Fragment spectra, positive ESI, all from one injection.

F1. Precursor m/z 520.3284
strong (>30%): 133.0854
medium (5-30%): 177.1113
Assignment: [M+NH4]+ of C22H46O12; best candidate, uncertain: undecaethylene glycol, OCCOCCOCCOCCOCCOCCOCCOCCOCCOCCOCCO. Class: Organooxygen compounds. (p = 0.64). It comes off at 191 s.
Peaks: 133.0854 = C6H13O3+ | 177.1113 = C8H17O4+
Candidates for C22H46O12 [M+NH4]+, with the chance of each: undecaethylene glycol, OCCOCCOCCOCCOCCOCCOCCOCCOCCOCCOCCO: 64% | not listed: 36%

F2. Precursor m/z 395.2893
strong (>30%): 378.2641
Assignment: Best ion formula, uncertain: C23H35N6+. A better scan would help confirm this. (p = 0.75). It comes off at 437 s.
Peaks: 378.2641 = C23H32N5+ (NH3 lost)

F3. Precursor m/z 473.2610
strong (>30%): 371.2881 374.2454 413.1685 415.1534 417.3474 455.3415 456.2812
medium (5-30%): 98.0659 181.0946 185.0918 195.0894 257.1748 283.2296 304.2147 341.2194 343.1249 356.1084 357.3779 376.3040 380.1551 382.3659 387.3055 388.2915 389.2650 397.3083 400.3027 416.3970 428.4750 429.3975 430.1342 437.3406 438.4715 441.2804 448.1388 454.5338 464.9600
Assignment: Best ion formula, uncertain: C26H37N2O6+. Some main peaks are unassigned, so the spectrum may be mixed. It comes off at 512 s.

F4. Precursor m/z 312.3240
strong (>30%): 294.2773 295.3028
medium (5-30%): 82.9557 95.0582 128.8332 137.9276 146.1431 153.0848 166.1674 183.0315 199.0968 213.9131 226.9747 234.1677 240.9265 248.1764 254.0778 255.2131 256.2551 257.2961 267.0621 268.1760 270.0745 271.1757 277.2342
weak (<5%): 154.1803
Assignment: Best ion formula, uncertain: C20H42NO+. Some main peaks are unassigned, so the spectrum may be mixed. It comes off at 136 s.

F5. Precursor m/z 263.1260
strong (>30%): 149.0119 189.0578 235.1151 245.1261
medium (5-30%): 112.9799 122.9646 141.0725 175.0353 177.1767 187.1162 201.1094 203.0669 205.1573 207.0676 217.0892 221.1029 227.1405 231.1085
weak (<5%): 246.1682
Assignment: Composition C15H19O4+; not identified further. A better scan would help confirm this. Some main peaks are unassigned, so the spectrum may be mixed. It comes off at 398 s.

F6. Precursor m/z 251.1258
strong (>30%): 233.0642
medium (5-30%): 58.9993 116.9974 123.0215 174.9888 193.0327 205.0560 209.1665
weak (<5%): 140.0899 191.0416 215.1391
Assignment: Composition C14H19O4+; not identified further. A better scan would help confirm this. Some main peaks are unassigned, so the spectrum may be mixed. It comes off at 270 s.

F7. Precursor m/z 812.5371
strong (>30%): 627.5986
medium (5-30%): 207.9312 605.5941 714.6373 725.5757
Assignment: Best ion formula, uncertain: C44H79NO10P+. This ion alone may not settle the call. It comes off at 341 s.

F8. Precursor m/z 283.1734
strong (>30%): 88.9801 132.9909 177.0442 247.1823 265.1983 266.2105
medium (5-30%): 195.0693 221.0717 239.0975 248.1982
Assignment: Composition C12H27O7+; not identified further. A better scan would help confirm this. Some main peaks are unassigned, so the spectrum may be mixed. It comes off at 234 s.

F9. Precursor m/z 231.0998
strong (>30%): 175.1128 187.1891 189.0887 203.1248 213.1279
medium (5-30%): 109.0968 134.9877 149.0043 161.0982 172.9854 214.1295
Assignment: Composition C14H15O3+; not identified further. A better scan would help confirm this. Some main peaks are unassigned, so the spectrum may be mixed. It comes off at 413 s.

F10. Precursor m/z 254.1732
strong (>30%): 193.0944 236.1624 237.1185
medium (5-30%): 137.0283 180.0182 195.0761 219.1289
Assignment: Composition C14H24NO3+; not identified further. A better scan would help confirm this. Some main peaks are unassigned, so the spectrum may be mixed. It comes off at 383 s.

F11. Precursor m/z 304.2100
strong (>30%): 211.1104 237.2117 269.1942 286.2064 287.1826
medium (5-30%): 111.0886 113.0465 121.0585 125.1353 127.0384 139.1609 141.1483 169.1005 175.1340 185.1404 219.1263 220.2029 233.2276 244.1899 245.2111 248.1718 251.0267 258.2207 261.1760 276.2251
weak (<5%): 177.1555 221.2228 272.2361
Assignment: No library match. No formula scored well. It comes off at 371 s.

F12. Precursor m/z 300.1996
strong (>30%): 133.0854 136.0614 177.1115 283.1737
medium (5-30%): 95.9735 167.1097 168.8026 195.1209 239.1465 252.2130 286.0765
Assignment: Best structure, with high confidence: Hexaethylene glycol, OCCOCCOCCOCCOCCOCCO (C12H26O7, [M+NH4]+). A better scan would help confirm this. (p = 0.90). It comes off at 177 s.
Peaks: 133.0854 = C6H13O3+ | 283.1737 = C12H27O7+ (NH3 lost)
Candidates for C12H26O7 [M+NH4]+, with the chance of each: Hexaethylene glycol, OCCOCCOCCOCCOCCOCCO: 90% | not listed: 10%

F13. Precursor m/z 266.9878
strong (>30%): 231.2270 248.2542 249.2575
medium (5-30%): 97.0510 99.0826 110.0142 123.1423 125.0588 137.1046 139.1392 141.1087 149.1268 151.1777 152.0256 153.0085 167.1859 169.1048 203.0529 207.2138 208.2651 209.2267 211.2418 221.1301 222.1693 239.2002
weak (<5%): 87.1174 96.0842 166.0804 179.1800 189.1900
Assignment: Reads as inorganic or metal-containing ion. A better scan would help confirm this. (p = 0.78). It comes off at 22 s.

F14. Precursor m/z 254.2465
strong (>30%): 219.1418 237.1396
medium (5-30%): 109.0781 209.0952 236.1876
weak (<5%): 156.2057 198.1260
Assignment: Best ion formula, uncertain: C16H32NO+. A better scan would help confirm this. Some main peaks are unassigned, so the spectrum may be mixed. It comes off at 158 s.

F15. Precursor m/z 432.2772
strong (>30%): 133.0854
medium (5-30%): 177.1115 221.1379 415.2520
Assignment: [M+NH4]+ of C18H38O10; best candidate, uncertain: Nonaethylene glycol, OCCOCCOCCOCCOCCOCCOCCOCCOCCO. Class: Organooxygen compounds. (p = 0.59). It comes off at 184 s.
Peaks: 133.0854 = C6H13O3+ | 177.1115 = C8H17O4+ | 221.1379 = C10H21O5+ | 415.2520 = C18H39O10+ (NH3 lost)
Candidates for C18H38O10 [M+NH4]+, with the chance of each: Nonaethylene glycol, OCCOCCOCCOCCOCCOCCOCCOCCOCCO: 59% | not listed: 41%

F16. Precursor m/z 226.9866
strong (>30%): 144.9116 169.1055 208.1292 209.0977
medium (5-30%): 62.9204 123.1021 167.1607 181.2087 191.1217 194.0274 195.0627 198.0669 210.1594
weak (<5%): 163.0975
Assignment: Probably not a sample metabolite as such: salt cluster ion, C4H7O5Na4+. A better scan would help confirm this. (p = 0.95). It comes off at 202 s.

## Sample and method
Sample origin: Homo sapiens
Instrument: LTQ Orbitrap Velos
Preparation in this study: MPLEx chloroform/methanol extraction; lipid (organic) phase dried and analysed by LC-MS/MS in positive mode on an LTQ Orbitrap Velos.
This injection: material: Calu-3 2B4 cells; treatment: MERS-CoV expressing RFP infection; method: lipidomics, positive mode; time: 0 hours
Data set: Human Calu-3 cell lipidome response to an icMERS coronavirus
